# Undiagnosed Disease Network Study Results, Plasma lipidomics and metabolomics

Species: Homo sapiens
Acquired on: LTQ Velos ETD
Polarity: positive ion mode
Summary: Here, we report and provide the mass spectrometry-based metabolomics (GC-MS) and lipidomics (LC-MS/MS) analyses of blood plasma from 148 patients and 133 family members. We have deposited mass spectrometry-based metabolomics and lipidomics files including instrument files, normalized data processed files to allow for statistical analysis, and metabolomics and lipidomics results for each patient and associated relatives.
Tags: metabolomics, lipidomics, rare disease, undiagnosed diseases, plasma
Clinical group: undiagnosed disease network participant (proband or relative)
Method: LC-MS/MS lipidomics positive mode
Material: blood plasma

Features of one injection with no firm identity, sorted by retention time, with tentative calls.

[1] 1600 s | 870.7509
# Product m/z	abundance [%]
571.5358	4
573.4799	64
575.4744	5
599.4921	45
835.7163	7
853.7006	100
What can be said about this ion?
The ion is C55H100NO6+. A better scan would help confirm this.

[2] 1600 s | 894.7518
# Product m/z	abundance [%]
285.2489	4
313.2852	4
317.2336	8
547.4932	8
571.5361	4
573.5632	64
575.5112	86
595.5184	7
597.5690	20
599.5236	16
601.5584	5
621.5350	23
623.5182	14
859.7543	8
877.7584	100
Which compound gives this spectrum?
Best ion formula, uncertain: C57H100NO6+.

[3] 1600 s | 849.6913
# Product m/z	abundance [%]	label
95.0851	2	C7H11+
109.1009	1	C8H13+
121.1009	1	C9H13+
123.1167	1	C9H15+
135.1167	1	C10H15+
211.2058	1	C14H27O+
237.2211	1	C16H29O+
263.2368	2	C18H31O+
303.2288	1	C18H32NaO2+
545.4565	1	C35H61O4+
547.4716	17	C35H63O4+
548.4752	4
567.4382	2
569.4540	18
570.4568	5
571.4678	1
573.4872	7	C37H65O4+
574.4899	2
595.4698	9
596.4727	2
599.5029	6	C39H67O4+
600.5071	2
601.5206	1
621.4852	9	C39H66NaO4+
622.4884	3
623.5016	1
849.6927	100	precursor
Which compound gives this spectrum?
Best ion formula, uncertain: C53H94NaO6+.

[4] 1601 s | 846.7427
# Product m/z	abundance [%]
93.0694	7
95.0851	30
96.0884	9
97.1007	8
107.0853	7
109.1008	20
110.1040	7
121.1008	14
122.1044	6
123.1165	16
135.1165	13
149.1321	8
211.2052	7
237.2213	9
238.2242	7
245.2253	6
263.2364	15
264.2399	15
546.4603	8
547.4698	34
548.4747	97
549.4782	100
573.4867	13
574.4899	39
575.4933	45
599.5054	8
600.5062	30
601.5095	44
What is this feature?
The ion is C53H98NO6+. The selected precursor is its M+2 isotope peak.

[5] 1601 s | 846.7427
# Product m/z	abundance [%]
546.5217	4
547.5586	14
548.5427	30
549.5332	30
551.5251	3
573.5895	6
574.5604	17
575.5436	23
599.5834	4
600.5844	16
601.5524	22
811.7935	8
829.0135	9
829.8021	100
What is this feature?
The ion is C53H98NO6+. The selected precursor is its M+2 isotope peak.

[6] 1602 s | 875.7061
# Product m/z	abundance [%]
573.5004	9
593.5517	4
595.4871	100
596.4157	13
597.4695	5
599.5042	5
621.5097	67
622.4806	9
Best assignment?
Best ion formula, uncertain: C55H96NaO6+. A better scan would help confirm this.

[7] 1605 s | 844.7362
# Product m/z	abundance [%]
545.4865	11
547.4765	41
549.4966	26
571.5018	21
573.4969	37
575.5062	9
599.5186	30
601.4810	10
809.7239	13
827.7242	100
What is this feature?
The ion is C53H98NO6+. A better scan would help confirm this.

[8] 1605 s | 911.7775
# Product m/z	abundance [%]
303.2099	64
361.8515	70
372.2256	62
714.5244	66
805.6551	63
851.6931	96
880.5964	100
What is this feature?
Best ion formula, uncertain: C57H103N2O6+. This ion alone may not settle the call.

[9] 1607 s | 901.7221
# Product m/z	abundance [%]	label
95.0851	3	C7H11+
109.1009	2	C8H13+
121.1009	1
123.1166	1
135.1167	1	C10H15+
263.2367	3	C18H31O+
303.2290	2	C18H32NaO2+
597.4875	4	C39H65O4+
598.4888	1
599.5026	25	C39H67O4+
600.5066	9
601.5182	4	C39H69O4+
602.5220	1
619.4693	5
620.4710	2
621.4849	34
622.4880	12
623.5004	5
624.5023	2
901.7237	100	precursor
Which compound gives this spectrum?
Best ion formula, uncertain: C57H98NaO6+.

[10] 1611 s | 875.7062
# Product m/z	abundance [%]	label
573.4990	6	C39H66NaO+
575.5533	8
593.5291	15	C41H69O2+
594.8629	5
595.5270	76
596.5312	8
597.5049	100	C34H70NaO6+
598.5155	9
619.4908	84
620.4907	10
621.4996	28
623.5242	5	C38H71O6+
Which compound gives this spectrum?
Likely formula C55H96O6 ([M+Na]+, ion C55H96NaO6+). Class: Glycerolipids. A better scan would help confirm this.

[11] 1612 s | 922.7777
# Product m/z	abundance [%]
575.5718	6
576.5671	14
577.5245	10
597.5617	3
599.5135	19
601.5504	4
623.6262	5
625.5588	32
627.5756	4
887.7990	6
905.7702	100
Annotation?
Best ion formula, uncertain: C59H102NO6+. The selected precursor is its M+2 isotope peak.

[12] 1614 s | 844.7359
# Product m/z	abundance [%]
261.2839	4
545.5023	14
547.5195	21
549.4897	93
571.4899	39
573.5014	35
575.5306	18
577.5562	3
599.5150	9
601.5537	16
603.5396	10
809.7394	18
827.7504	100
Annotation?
Best ion formula, uncertain: C53H98NO6+.

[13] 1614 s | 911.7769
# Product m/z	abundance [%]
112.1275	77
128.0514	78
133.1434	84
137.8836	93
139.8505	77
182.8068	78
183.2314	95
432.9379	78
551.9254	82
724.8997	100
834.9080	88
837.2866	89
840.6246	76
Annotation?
Best ion formula, uncertain: C57H103N2O6+. This ion alone may not settle the call.

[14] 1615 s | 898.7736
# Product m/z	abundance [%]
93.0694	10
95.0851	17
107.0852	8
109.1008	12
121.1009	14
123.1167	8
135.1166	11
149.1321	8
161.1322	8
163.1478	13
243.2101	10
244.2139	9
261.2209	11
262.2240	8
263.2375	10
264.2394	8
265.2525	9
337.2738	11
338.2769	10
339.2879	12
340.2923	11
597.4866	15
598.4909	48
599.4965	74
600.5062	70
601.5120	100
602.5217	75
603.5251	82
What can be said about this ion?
The ion is C57H102NO6+. The selected precursor is its M+2 isotope peak.

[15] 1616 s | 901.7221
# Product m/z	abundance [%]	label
595.4824	5	C41H64NaO+
597.4816	13
599.5229	6	C36H71O6+
601.5485	8
619.4935	89	C38H67O6+
620.5376	11	C39H72O5+•
621.5066	100
622.5719	14
623.5203	100	C36H72NaO6+
624.5213	13
625.5363	7	C36H74NaO6+
645.5226	9
647.5208	8
883.8015	4
Identity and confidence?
Likely formula C57H98O6 ([M+Na]+, ion C57H98NaO6+). Class: Glycerolipids. A better scan would help confirm this.

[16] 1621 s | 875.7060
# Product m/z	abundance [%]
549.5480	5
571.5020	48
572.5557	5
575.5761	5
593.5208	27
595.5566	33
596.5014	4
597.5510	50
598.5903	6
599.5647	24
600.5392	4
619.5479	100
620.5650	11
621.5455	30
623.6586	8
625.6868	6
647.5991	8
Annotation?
The ion is C55H96NaO6+. A better scan would help confirm this.

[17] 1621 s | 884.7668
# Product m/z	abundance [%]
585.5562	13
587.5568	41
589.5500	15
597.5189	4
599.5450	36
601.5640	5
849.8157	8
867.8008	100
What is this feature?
Best ion formula, uncertain: C56H102NO6+.

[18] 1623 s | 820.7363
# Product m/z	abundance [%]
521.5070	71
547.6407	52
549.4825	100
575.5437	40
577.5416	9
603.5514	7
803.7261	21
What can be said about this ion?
The ion is C51H98NO6+.

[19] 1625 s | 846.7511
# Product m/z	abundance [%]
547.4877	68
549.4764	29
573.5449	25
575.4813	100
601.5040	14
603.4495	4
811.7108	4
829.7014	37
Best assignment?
Best ion formula, uncertain: C53H100NO6+. Much of the strong signal is not assigned to this ion.
